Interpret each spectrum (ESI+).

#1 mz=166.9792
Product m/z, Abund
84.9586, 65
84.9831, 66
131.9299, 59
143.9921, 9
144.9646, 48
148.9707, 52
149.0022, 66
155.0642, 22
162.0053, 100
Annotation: Likely inorganic or metal-containing ion. This scan alone may not settle the call. (p = 0.70). Retention time: 0.9 min.

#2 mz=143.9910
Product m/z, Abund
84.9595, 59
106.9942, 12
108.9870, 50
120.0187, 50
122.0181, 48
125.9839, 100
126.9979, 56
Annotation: Likely inorganic or metal-containing ion. This scan alone may not settle the call. (p = 0.62). Retention time: 1.0 min.

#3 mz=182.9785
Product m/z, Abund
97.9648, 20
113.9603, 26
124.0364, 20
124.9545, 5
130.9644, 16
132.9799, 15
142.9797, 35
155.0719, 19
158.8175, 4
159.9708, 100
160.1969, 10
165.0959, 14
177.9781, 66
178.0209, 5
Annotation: Likely inorganic or metal-containing ion. This scan alone may not settle the call. (p = 0.77). Retention time: 1.0 min.

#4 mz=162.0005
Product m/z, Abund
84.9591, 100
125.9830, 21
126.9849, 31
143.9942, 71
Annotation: Likely inorganic or metal-containing ion. This scan alone may not settle the call. (p = 0.72). Retention time: 1.2 min.

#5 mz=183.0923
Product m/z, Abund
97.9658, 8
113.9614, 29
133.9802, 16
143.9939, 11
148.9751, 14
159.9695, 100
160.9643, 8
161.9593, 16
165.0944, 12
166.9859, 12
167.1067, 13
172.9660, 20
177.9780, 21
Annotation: Likely inorganic or metal-containing ion. This scan alone may not settle the call. (p = 0.77). Retention time: 1.4 min.

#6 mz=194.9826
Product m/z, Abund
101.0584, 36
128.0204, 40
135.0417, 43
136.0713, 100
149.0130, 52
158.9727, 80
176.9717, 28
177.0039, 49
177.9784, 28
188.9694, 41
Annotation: Likely inorganic or metal-containing ion. This scan alone may not settle the call. (p = 0.77). Retention time: 1.4 min.

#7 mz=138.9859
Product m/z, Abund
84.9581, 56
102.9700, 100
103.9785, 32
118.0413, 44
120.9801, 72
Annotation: Likely inorganic or metal-containing ion. This scan alone may not settle the call. (p = 0.77). Retention time: 1.5 min.

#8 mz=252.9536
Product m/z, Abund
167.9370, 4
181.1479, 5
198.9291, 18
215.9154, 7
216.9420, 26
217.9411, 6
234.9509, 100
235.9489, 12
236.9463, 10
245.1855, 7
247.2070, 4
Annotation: Likely inorganic or metal-containing ion. (p = 0.80). Retention time: 1.5 min.

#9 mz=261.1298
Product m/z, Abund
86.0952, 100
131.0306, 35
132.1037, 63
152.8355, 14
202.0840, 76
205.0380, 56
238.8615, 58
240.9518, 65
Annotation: Fragments with one fitting formula: 132.1037 C6H14NO2+, 86.0952 C5H12N+. Commonly read as 86.0952 (leucine or isoleucine immonium), though other structures fit. Retention time: 1.6 min.

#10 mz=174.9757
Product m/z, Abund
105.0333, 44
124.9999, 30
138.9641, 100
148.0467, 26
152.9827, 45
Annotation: Likely inorganic or metal-containing ion. This scan alone may not settle the call. (p = 0.78). Retention time: 1.7 min.

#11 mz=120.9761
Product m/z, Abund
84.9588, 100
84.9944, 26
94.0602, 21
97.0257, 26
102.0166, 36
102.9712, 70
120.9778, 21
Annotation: Likely inorganic or metal-containing ion. This scan alone may not settle the call. (p = 0.66). Retention time: 1.7 min.

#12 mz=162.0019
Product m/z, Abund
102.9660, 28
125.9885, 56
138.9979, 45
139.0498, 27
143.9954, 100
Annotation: Likely inorganic or metal-containing ion. This scan alone may not settle the call. (p = 0.75). Retention time: 1.9 min.

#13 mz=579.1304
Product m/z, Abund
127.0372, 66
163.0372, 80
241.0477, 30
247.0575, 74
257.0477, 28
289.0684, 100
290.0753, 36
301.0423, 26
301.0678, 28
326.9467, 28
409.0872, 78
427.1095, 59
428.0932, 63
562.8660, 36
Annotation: Ranked ion formulas (unconfirmed): C24H28NaO15+ (88% of fragment height). Retention time: 2.0 min.

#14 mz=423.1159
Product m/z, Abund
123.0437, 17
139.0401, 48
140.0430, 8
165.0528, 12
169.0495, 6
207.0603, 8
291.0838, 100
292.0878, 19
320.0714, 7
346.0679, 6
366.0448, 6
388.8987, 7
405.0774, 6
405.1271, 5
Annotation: Ranked ion formulas (unconfirmed): C17H19N4O9+ (79% of fragment height). Retention time: 2.0 min.

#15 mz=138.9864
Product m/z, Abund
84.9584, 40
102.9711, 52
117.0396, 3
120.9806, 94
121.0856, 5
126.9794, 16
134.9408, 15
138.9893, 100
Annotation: Likely inorganic or metal-containing ion. This scan alone may not settle the call. (p = 0.77). Retention time: 2.1 min.

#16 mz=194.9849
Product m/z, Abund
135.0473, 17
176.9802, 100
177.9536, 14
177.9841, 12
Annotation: Likely inorganic or metal-containing ion. (p = 0.80). Retention time: 2.1 min.

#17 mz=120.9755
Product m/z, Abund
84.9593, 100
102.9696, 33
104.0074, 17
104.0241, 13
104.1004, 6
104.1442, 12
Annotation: Likely inorganic or metal-containing ion. This scan alone may not settle the call. (p = 0.76). Retention time: 2.2 min.

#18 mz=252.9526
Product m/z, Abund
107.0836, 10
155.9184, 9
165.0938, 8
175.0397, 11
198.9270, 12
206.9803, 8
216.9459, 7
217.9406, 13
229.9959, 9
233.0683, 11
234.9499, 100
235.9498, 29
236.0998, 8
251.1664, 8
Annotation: Likely inorganic or metal-containing ion. This scan alone may not settle the call. (p = 0.78). Retention time: 2.5 min.

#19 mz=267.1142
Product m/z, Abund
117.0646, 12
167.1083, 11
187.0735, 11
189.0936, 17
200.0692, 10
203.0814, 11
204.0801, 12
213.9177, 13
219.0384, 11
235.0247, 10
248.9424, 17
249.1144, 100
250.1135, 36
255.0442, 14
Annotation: Fragments with one fitting formula: 117.0646 C4H9N2O2+. Retention time: 2.8 min.

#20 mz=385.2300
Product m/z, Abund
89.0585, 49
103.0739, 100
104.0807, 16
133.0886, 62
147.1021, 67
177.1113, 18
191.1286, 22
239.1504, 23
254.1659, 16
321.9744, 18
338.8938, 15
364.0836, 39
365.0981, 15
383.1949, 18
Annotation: Fragments with one fitting formula: 104.0807 C3H10N3O+, 89.0585 C4H9O2+. Commonly read as 89.0585 (polyethylene glycol unit), though other structures fit. Retention time: 2.8 min.

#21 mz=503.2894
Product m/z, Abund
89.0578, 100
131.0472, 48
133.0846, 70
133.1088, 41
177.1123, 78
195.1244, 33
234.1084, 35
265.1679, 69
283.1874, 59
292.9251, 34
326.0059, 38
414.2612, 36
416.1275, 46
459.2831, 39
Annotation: No annotation. Retention time: 2.8 min.

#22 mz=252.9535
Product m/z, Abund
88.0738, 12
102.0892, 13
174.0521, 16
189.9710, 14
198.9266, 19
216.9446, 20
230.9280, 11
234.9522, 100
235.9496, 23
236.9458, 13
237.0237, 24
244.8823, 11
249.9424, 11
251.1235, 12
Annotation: Likely inorganic or metal-containing ion. This scan alone may not settle the call. (p = 0.78). Retention time: 2.8 min.

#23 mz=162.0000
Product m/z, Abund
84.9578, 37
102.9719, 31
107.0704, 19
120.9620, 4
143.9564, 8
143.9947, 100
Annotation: Likely inorganic or metal-containing ion. This scan alone may not settle the call. (p = 0.66). Retention time: 2.8 min.

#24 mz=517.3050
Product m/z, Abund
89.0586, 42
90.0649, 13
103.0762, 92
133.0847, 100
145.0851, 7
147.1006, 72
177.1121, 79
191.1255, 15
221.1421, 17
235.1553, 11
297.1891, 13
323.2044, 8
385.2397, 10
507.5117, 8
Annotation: Fragments with one fitting formula: 89.0586 C4H9O2+. Commonly read as 89.0586 (polyethylene glycol unit), though other structures fit. Retention time: 3.1 min.

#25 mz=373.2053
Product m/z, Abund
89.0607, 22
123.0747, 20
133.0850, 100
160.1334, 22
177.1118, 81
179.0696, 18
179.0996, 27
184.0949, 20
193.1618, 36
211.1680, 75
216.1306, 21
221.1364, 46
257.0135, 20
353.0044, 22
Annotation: Best ion formula, uncertain: C15H33O10+. This scan alone may not settle the call. Retention time: 3.2 min.

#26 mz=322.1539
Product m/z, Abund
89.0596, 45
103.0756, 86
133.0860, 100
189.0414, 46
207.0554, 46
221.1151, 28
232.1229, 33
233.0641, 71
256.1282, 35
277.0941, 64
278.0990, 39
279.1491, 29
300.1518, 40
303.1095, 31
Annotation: Neutral losses: HNCO to 279.1491, C2H7N to 277.0941. Fragments with one fitting formula: 89.0596 C4H9O2+. Commonly read as 89.0596 (polyethylene glycol unit), though other structures fit. Retention time: 3.2 min.

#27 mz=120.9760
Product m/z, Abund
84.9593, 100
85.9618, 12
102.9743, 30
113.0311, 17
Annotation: Likely inorganic or metal-containing ion. (p = 0.80). Retention time: 3.2 min.

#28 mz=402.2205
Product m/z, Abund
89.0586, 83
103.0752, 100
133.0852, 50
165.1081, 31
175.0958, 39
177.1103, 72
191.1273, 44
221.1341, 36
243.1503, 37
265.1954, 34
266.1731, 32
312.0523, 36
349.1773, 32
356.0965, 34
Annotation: Fragments with one fitting formula: 89.0586 C4H9O2+. Commonly read as 89.0586 (polyethylene glycol unit), though other structures fit. Retention time: 3.5 min.

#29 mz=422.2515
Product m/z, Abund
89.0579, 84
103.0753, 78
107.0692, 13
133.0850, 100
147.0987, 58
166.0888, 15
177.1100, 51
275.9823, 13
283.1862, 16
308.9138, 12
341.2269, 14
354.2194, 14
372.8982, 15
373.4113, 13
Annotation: Fragments with one fitting formula: 107.0692 C4H11O3+, 89.0579 C4H9O2+. Commonly read as 89.0579 (polyethylene glycol unit), though other structures fit. Retention time: 3.5 min.

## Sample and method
Organism: Homo sapiens
MS platform: maXis
Extract: ethanol-water 1:1
Clinical group: healthy
Material: facial skin swab
Method: C18 reverse phase, ESI positive, maXis
Project: Shiseido skin samples
Keywords: skin, beauty products
